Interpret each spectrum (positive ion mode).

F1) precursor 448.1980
peaks = [(85.102,12),(87.044,30),(131.070,10),(183.081,1000,"C13H11O+"),(237.076,35),(255.272,10),(272.129,12),(403.331,12)]
Assignment: Ion formula probably C23H30NO8+. Likely class: Organooxygen compounds. Energy setting: 25.

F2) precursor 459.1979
peaks = [(61.040,154),(89.060,146,"C4H9O2+"),(133.086,115,"C6H13O3+"),(159.117,717,"C12H15+"),(265.108,53,"C14H17O5+"),(283.094,105),(283.116,52),(283.151,60,"C10H23N2O7+"),(299.128,56,"C18H19O4+"),(363.144,1000,"C19H23O7+")]
Assignment: Ion formula probably C20H31N2O10+. A better scan would help confirm this. Energy setting: 25.

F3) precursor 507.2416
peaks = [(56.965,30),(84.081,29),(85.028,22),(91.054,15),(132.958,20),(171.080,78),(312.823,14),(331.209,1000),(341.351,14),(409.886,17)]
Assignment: Mass differences fit C6H8O6 to 331.209. Low-mass fragments fit 171.080 C12H11O+. Formula candidates: C21H40NaO12+, score 0.45. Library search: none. Energy setting: 60.

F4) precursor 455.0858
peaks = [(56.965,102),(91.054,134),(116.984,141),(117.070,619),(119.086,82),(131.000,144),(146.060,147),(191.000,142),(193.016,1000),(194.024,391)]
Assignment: Low-mass fragments fit 119.086 C9H11+, 117.070 C9H9+, 91.054 C7H7+. No formula scored well. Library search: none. Energy setting: 80.

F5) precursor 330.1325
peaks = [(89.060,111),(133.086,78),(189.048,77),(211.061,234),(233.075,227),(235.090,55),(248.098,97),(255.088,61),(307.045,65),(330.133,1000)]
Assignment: Low-mass fragments fit 133.086 C6H13O3+, 89.060 C4H9O2+. Often a marker: 133.086 (polyethylene glycol unit), 89.060 (polyethylene glycol unit); isomers are possible. No formula scored well. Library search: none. Energy setting: 10.

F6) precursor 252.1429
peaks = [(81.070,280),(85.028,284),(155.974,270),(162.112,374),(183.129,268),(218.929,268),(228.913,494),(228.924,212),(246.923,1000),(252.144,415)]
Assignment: Low-mass fragments fit 81.070 C6H9+. No formula scored well. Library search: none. Energy setting: 20.

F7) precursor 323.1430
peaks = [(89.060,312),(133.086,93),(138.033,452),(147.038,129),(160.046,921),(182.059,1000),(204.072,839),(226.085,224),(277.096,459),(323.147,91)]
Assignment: Low-mass fragments fit 133.086 C6H13O3+, 89.060 C4H9O2+. Often a marker: 89.060 (polyethylene glycol unit); isomers are possible. No formula scored well. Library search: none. Energy setting: 20.

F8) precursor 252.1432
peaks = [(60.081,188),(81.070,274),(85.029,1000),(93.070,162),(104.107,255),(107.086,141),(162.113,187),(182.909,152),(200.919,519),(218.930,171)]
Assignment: Low-mass fragments fit 162.113 C7H16NO3+, 107.086 C8H11+, 104.107 C5H14NO+, 93.070 C7H9+, 81.070 C6H9+, 60.081 C3H10N+. Often a marker: 104.107 (choline); isomers are possible. No formula scored well. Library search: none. Energy setting: 40.

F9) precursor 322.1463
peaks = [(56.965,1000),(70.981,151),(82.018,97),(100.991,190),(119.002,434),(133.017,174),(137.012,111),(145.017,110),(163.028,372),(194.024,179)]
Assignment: Ion formula probably C17H22NO5+. What was isolated is the M+2 isotope of that ion. Energy setting: 80.

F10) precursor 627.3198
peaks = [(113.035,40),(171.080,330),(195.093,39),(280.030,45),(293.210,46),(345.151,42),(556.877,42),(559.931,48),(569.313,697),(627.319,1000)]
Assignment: Low-mass fragments fit 171.080 C12H11O+, 113.035 C4H5N2O2+. No formula scored well. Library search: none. Energy setting: 40.

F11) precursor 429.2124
peaks = [(81.070,171,"C6H9+"),(85.028,106,"C4H5O2+"),(93.070,112,"C7H9+"),(107.049,181,"C7H7O+"),(111.081,171,"C7H11O+"),(119.086,92,"C9H11+"),(165.091,140,"C10H13O2+"),(171.081,95,"C12H11O+"),(177.128,1000,"C12H17O+"),(235.169,312,"C15H23O2+")]
Assignment: Likely formula C21H32O9 ([M+H]+, ion C21H33O9+). Energy setting: 50.

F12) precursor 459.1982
peaks = [(61.040,103),(85.029,34),(89.060,42,"C4H9O2+"),(119.086,63,"C9H11+"),(141.019,74,"C6H5O4+"),(159.117,1000,"C12H15+"),(178.227,35),(229.075,28),(271.133,28),(299.129,25)]
Assignment: Ion formula probably C20H31N2O10+. A better scan would help confirm this. Energy setting: 40.

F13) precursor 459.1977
peaks = [(61.040,110),(85.029,42,"C4H5O2+"),(89.060,41,"C4H9O2+"),(141.019,48,"C6H5O4+"),(159.117,1000,"C12H15+"),(199.112,32),(207.053,27),(223.097,49,"C12H15O4+"),(257.066,29),(266.106,28)]
Assignment: Ion formula probably C20H31N2O10+. A better scan would help confirm this. Energy setting: 40.

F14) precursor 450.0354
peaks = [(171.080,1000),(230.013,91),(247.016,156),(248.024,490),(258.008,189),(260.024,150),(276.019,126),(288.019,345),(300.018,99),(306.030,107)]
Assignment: Low-mass fragments fit 171.080 C12H11O+. No formula scored well. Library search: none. Energy setting: 40.

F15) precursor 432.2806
peaks = [(84.081,68),(87.045,62,"C4H7O2+"),(89.060,1000,"C4H9O2+ from *CCOCCO"),(126.895,64),(133.086,224,"C6H13O3+ from *CCOCCOCCO"),(171.080,58,"C12H11O+"),(171.886,65),(289.127,63),(290.989,63),(396.912,65)]
Assignment: Likely Nonaethylene glycol, OCCOCCOCCOCCOCCOCCOCCOCCOCCO (C18H38O10, [M+NH4]+). Likely class: Organooxygen compounds. Energy setting: 40.
Structure candidates for C18H38O10 [M+NH4]+, most likely first: Nonaethylene glycol, OCCOCCOCCOCCOCCOCCOCCOCCOCCO (74%); other (26%)

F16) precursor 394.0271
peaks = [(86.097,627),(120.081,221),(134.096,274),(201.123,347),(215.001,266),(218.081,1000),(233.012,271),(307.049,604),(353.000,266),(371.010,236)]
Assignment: Low-mass fragments fit 134.096 C9H12N+, 120.081 C8H10N+, 86.097 C5H12N+. Often a marker: 120.081 (phenylalanine immonium), 86.097 (leucine or isoleucine immonium); isomers are possible. No formula scored well. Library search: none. Energy setting: 40.

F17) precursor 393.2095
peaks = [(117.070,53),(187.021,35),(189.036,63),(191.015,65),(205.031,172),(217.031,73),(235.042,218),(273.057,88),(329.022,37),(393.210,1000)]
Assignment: Ion formula probably C16H34NaO9+. Another ion of the same compound would help confirm this. Energy setting: 40.

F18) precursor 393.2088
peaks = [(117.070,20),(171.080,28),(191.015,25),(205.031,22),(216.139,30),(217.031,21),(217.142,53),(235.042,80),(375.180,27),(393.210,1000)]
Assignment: Ion formula probably C16H34NaO9+. Another ion of the same compound would help confirm this. Energy setting: 40.

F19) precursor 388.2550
peaks = [(60.081,44),(81.070,40),(85.029,143,"C4H5O2+"),(87.044,38),(89.060,1000,"C4H9O2+ from *CCOCCO"),(121.102,117,"C9H13+"),(133.086,298,"C6H13O3+ from *CCOCCOCCO"),(145.101,30),(149.096,71,"C10H13O+"),(240.055,31)]
Assignment: Likely Octaethylene glycol, OCCOCCOCCOCCOCCOCCOCCOCCO (C16H34O9, [M+NH4]+). Energy setting: 40.
Structure candidates for C16H34O9 [M+NH4]+, most likely first: Octaethylene glycol, OCCOCCOCCOCCOCCOCCOCCOCCO (86%); other (14%)

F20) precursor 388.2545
peaks = [(59.948,44),(85.028,64,"C4H5O2+"),(87.044,44,"C4H7O2+"),(89.060,1000,"C4H9O2+ from *CCOCCO"),(130.050,45),(133.086,212,"C6H13O3+ from *CCOCCOCCO"),(159.117,50,"C12H15+"),(200.225,47),(211.067,41),(306.782,45)]
Assignment: Likely Octaethylene glycol, OCCOCCOCCOCCOCCOCCOCCOCCO (C16H34O9, [M+NH4]+). Energy setting: 40.
Structure candidates for C16H34O9 [M+NH4]+, most likely first: Octaethylene glycol, OCCOCCOCCOCCOCCOCCOCCOCCO (87%); other (13%)

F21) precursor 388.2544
peaks = [(81.070,45,"C6H9+"),(85.029,44,"C4H5O2+"),(89.060,1000,"C4H9O2+ from *CCOCCO"),(105.070,53,"C8H9+"),(116.840,51),(133.086,203,"C6H13O3+ from *CCOCCOCCO"),(227.059,57),(245.069,88),(276.991,47),(357.246,51)]
Assignment: Likely Octaethylene glycol, OCCOCCOCCOCCOCCOCCOCCOCCO (C16H34O9, [M+NH4]+). Energy setting: 40.
Structure candidates for C16H34O9 [M+NH4]+, most likely first: Octaethylene glycol, OCCOCCOCCOCCOCCOCCOCCOCCO (83%); other (17%)

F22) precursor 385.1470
peaks = [(107.086,80,"C8H11+"),(109.065,153,"C7H9O+"),(171.080,178,"C12H11O+"),(178.226,167),(209.115,1000,"C10H18NaO3+"),(227.059,147),(245.069,154),(273.043,85),(301.006,84),(319.016,89)]
Assignment: Ion formula probably C16H26NaO9+. Energy setting: 40.

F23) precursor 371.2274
peaks = [(87.044,54,"C4H7O2+"),(89.060,1000,"C4H9O2+ from *CCOCCO"),(101.060,59,"C5H9O2+"),(111.044,48,"C6H7O2+"),(133.086,128,"C6H13O3+ from *CCOCCOCCO"),(137.060,53,"C8H9O2+"),(159.117,53,"C12H15+"),(178.228,60),(247.997,46),(329.021,59)]
Assignment: Likely Octaethylene glycol, OCCOCCOCCOCCOCCOCCOCCOCCO (C16H34O9, [M+H]+). Likely class: Organooxygen compounds. Energy setting: 40.
Structure candidates for C16H34O9 [M+H]+, most likely first: Octaethylene glycol, OCCOCCOCCOCCOCCOCCOCCOCCO (75%); other (25%)

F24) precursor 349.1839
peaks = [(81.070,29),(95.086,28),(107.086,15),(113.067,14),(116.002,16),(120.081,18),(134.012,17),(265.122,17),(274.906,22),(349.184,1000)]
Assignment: Low-mass fragments fit 107.086 C8H11+, 95.086 C7H11+, 81.070 C6H9+. No formula scored well. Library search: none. Energy setting: 40.

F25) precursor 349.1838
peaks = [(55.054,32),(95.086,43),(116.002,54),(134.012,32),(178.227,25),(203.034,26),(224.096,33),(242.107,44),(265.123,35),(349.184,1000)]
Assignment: Ion formula probably C14H30NaO8+. Another ion of the same compound would help confirm this. Energy setting: 40.

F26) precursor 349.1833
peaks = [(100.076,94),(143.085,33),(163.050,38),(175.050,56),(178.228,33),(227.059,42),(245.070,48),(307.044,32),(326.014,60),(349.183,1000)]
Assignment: Composition C14H30NaO8+; not identified further. Another ion of the same compound would help confirm this. Energy setting: 40.

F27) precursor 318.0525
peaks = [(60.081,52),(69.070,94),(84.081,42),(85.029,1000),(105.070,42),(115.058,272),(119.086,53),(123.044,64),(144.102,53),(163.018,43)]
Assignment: Low-mass fragments fit 123.044 C7H7O2+, 85.029 C4H5O2+, 69.070 C5H9+, 60.081 C3H10N+. Often a marker: 85.029 (the acylcarnitine marker); isomers are possible. Formula candidates: C7H17N3O7PS+, score 0.25. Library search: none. Energy setting: 40.

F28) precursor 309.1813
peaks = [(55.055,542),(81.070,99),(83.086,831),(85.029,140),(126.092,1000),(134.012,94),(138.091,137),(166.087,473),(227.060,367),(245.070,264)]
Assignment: Low-mass fragments fit 166.087 C9H12NO2+, 138.091 C8H12NO+, 126.092 C7H12NO+, 85.029 C4H5O2+, 83.086 C6H11+, 81.070 C6H9+, 55.055 C4H7+. Formula candidates: C16H25N2O4+, score 0.49. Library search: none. Energy setting: 40.

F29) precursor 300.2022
peaks = [(55.054,25),(81.070,26),(84.960,34),(89.060,1000,"C4H9O2+ from *CCOCCO"),(93.070,26),(131.086,31),(133.086,150,"C6H13O3+ from *CCOCCOCCO"),(133.101,34),(199.075,89),(241.086,25)]
Assignment: Likely Hexaethylene glycol, OCCOCCOCCOCCOCCOCCO (C12H26O7, [M+NH4]+). Likely class: Organooxygen compounds. Energy setting: 40.
Structure candidates for C12H26O7 [M+NH4]+, most likely first: Hexaethylene glycol, OCCOCCOCCOCCOCCOCCO (87%); other (13%)

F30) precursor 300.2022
peaks = [(56.965,21),(84.960,34),(87.044,29),(89.060,1000,"C4H9O2+ from *CCOCCO"),(105.070,26),(107.049,23),(107.071,21),(133.086,139,"C6H13O3+ from *CCOCCOCCO"),(133.101,24),(199.076,45)]
Assignment: Likely Hexaethylene glycol, OCCOCCOCCOCCOCCOCCO (C12H26O7, [M+NH4]+). Likely class: Organooxygen compounds. Energy setting: 40.
Structure candidates for C12H26O7 [M+NH4]+, most likely first: Hexaethylene glycol, OCCOCCOCCOCCOCCOCCO (86%); other (14%)

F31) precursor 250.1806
peaks = [(56.965,414),(58.065,1000,"C3H8N+"),(84.960,105),(171.033,71),(190.086,65),(216.934,77),(217.075,80),(226.928,72),(245.070,84),(245.107,160)]
Assignment: Likely formula C15H23NO2 ([M+H]+, ion C15H24NO2+). Energy setting: 40.
Structure candidates for C15H23NO2 [M+H]+, most likely first: N,O-Desmethyltramadol, CN(C)CC1CCCCC1(O)c1cccc(O)c1 (17%); other (83%)

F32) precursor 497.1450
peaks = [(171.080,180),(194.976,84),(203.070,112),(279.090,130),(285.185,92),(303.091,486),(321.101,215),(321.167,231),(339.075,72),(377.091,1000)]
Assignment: Low-mass fragments fit 171.080 C12H11O+. No formula scored well. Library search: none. Energy setting: 30.

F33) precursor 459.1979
peaks = [(61.040,147),(89.060,170,"C4H9O2+"),(133.086,97,"C6H13O3+"),(159.117,1000,"C12H15+"),(199.112,65,"C14H15O+"),(223.096,55,"C12H15O4+"),(227.106,62,"C15H15O2+"),(283.133,50,"C18H19O3+"),(326.064,50),(363.144,273,"C19H23O7+")]
Assignment: Ion formula probably C20H31N2O10+. Energy setting: 30.

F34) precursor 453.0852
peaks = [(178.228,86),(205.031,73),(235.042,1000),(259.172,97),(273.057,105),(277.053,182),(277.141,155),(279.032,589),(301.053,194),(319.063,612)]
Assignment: Mass differences fit C6H8O6 to 277.053. Formula candidates: C18H24NaO8P2+, score 0.11. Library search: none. Energy setting: 30.

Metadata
Source given for the study: Homo sapiens
Data set: Recurrent unidentified spectra of human urine (consensus spectra)
